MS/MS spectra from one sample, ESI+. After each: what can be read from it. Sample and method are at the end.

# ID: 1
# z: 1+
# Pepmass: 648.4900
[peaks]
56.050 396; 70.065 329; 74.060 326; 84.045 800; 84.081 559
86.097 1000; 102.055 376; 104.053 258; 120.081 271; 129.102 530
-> Small ions: 129.102 C6H13N2O+, 120.081 C8H10N+, 102.055 C4H8NO2+, 86.097 C5H12N+, 84.081 C5H10N+, 84.045 C4H6NO+, 74.060 C3H8NO+, 70.065 C4H8N+, 56.050 C3H6N+. Often a marker: 120.081 (phenylalanine immonium), 86.097 (leucine or isoleucine immonium), 84.081 (lysine or pipecolate immonium); isomers are possible. Retention time: 4.0 min.

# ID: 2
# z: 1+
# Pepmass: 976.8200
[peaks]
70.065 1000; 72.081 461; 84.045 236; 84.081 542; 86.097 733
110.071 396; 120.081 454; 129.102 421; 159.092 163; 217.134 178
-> Small ions: 159.092 C10H11N2+, 129.102 C6H13N2O+, 120.081 C8H10N+, 110.071 C5H8N3+, 86.097 C5H12N+, 84.081 C5H10N+, 84.045 C4H6NO+, 72.081 C4H10N+, 70.065 C4H8N+. Often a marker: 159.092 (tryptophan immonium), 120.081 (phenylalanine immonium), 110.071 (histidine immonium); isomers are possible. Retention time: 4.4 min.

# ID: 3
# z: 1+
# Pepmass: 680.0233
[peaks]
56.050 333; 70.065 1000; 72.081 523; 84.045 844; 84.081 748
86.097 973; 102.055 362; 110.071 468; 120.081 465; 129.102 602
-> Small ions: 129.102 C6H13N2O+, 120.081 C8H10N+, 110.071 C5H8N3+, 102.055 C4H8NO2+, 86.097 C5H12N+, 84.081 C5H10N+, 84.045 C4H6NO+, 72.081 C4H10N+, 70.065 C4H8N+, 56.050 C3H6N+. Often a marker: 120.081 (phenylalanine immonium), 110.071 (histidine immonium), 86.097 (leucine or isoleucine immonium); isomers are possible. Retention time: 4.5 min.

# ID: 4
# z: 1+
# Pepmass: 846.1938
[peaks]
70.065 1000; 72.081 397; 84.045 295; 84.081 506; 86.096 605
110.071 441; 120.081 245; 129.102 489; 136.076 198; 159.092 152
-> Small ions: 159.092 C10H11N2+, 136.076 C8H10NO+, 129.102 C6H13N2O+, 120.081 C8H10N+, 110.071 C5H8N3+, 86.096 C5H12N+, 84.081 C5H10N+, 84.045 C4H6NO+, 72.081 C4H10N+, 70.065 C4H8N+. Often a marker: 159.092 (tryptophan immonium), 136.076 (tyrosine immonium), 120.081 (phenylalanine immonium); isomers are possible. Retention time: 4.5 min.

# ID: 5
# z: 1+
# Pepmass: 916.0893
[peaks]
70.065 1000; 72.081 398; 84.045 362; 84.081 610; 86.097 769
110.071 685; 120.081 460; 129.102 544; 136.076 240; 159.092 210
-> Small ions: 159.092 C10H11N2+, 136.076 C8H10NO+, 129.102 C6H13N2O+, 120.081 C8H10N+, 110.071 C5H8N3+, 86.097 C5H12N+, 84.081 C5H10N+, 84.045 C4H6NO+, 72.081 C4H10N+, 70.065 C4H8N+. Often a marker: 159.092 (tryptophan immonium), 136.076 (tyrosine immonium), 120.081 (phenylalanine immonium); isomers are possible. Retention time: 4.6 min.

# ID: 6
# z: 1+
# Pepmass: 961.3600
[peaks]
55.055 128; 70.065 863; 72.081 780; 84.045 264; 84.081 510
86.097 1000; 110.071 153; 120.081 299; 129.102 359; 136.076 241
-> Small ions: 136.076 C8H10NO+, 129.102 C6H13N2O+, 120.081 C8H10N+, 110.071 C5H8N3+, 86.097 C5H12N+, 84.081 C5H10N+, 84.045 C4H6NO+, 72.081 C4H10N+, 70.065 C4H8N+, 55.055 C4H7+. Often a marker: 136.076 (tyrosine immonium), 120.081 (phenylalanine immonium), 110.071 (histidine immonium); isomers are possible. Retention time: 4.6 min.

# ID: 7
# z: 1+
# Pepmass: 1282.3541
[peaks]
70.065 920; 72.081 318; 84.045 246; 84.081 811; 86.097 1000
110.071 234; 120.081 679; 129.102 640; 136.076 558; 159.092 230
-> Small ions: 159.092 C10H11N2+, 136.076 C8H10NO+, 129.102 C6H13N2O+, 120.081 C8H10N+, 110.071 C5H8N3+, 86.097 C5H12N+, 84.081 C5H10N+, 84.045 C4H6NO+, 72.081 C4H10N+, 70.065 C4H8N+. Often a marker: 159.092 (tryptophan immonium), 136.076 (tyrosine immonium), 120.081 (phenylalanine immonium); isomers are possible. Retention time: 4.7 min.

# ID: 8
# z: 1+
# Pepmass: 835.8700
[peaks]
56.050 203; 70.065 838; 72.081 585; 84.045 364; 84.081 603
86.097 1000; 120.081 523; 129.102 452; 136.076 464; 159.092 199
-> Small ions: 159.092 C10H11N2+, 136.076 C8H10NO+, 129.102 C6H13N2O+, 120.081 C8H10N+, 86.097 C5H12N+, 84.081 C5H10N+, 84.045 C4H6NO+, 72.081 C4H10N+, 70.065 C4H8N+, 56.050 C3H6N+. Often a marker: 159.092 (tryptophan immonium), 136.076 (tyrosine immonium), 120.081 (phenylalanine immonium); isomers are possible. Retention time: 4.7 min.

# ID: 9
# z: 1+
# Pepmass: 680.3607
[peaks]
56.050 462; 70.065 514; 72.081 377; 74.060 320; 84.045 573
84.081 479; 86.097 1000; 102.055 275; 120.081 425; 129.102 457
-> Small ions: 129.102 C6H13N2O+, 120.081 C8H10N+, 102.055 C4H8NO2+, 86.097 C5H12N+, 84.081 C5H10N+, 84.045 C4H6NO+, 74.060 C3H8NO+, 72.081 C4H10N+, 70.065 C4H8N+, 56.050 C3H6N+. Often a marker: 120.081 (phenylalanine immonium), 86.097 (leucine or isoleucine immonium), 84.081 (lysine or pipecolate immonium); isomers are possible. Retention time: 4.7 min.

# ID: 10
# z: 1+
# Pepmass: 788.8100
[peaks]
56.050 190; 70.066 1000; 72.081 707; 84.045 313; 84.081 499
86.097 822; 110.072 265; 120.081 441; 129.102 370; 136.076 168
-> Small ions: 136.076 C8H10NO+, 129.102 C6H13N2O+, 120.081 C8H10N+, 110.072 C5H8N3+, 86.097 C5H12N+, 84.081 C5H10N+, 84.045 C4H6NO+, 72.081 C4H10N+, 70.066 C4H8N+, 56.050 C3H6N+. Often a marker: 136.076 (tyrosine immonium), 120.081 (phenylalanine immonium), 110.072 (histidine immonium); isomers are possible. Retention time: 4.9 min.

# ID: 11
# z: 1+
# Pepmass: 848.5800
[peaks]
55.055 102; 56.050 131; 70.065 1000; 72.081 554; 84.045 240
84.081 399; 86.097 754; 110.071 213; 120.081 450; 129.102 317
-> Small ions: 129.102 C6H13N2O+, 120.081 C8H10N+, 110.071 C5H8N3+, 86.097 C5H12N+, 84.081 C5H10N+, 84.045 C4H6NO+, 72.081 C4H10N+, 70.065 C4H8N+, 56.050 C3H6N+, 55.055 C4H7+. Often a marker: 120.081 (phenylalanine immonium), 110.071 (histidine immonium), 86.097 (leucine or isoleucine immonium); isomers are possible. Retention time: 4.9 min.

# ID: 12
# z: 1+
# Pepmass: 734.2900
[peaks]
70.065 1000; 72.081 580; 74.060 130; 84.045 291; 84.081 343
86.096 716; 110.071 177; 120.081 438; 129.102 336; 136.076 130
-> Small ions: 136.076 C8H10NO+, 129.102 C6H13N2O+, 120.081 C8H10N+, 110.071 C5H8N3+, 86.096 C5H12N+, 84.081 C5H10N+, 84.045 C4H6NO+, 74.060 C3H8NO+, 72.081 C4H10N+, 70.065 C4H8N+. Often a marker: 120.081 (phenylalanine immonium), 110.071 (histidine immonium), 86.096 (leucine or isoleucine immonium); isomers are possible. Retention time: 5.0 min.

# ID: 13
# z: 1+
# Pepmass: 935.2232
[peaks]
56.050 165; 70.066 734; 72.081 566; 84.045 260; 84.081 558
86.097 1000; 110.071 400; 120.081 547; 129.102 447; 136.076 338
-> Small ions: 136.076 C8H10NO+, 129.102 C6H13N2O+, 120.081 C8H10N+, 110.071 C5H8N3+, 86.097 C5H12N+, 84.081 C5H10N+, 84.045 C4H6NO+, 72.081 C4H10N+, 70.066 C4H8N+, 56.050 C3H6N+. Often a marker: 136.076 (tyrosine immonium), 120.081 (phenylalanine immonium), 110.071 (histidine immonium); isomers are possible. Retention time: 5.1 min.

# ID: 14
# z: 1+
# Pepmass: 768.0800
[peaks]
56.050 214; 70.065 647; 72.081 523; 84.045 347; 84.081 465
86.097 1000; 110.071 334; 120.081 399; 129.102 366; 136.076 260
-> Small ions: 136.076 C8H10NO+, 129.102 C6H13N2O+, 120.081 C8H10N+, 110.071 C5H8N3+, 86.097 C5H12N+, 84.081 C5H10N+, 84.045 C4H6NO+, 72.081 C4H10N+, 70.065 C4H8N+, 56.050 C3H6N+. Often a marker: 136.076 (tyrosine immonium), 120.081 (phenylalanine immonium), 110.071 (histidine immonium); isomers are possible. Retention time: 5.1 min.

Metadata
Species: Mus musculus
Mass spectrometer: Q Exactive
Sample metadata: material: liver; method: reverse phase C18, positive ESI, Q Exactive; extract: methanol-water (1:1)
Dataset: ABX 3D Mouse Plates 1-16
Keywords: 3DMouse
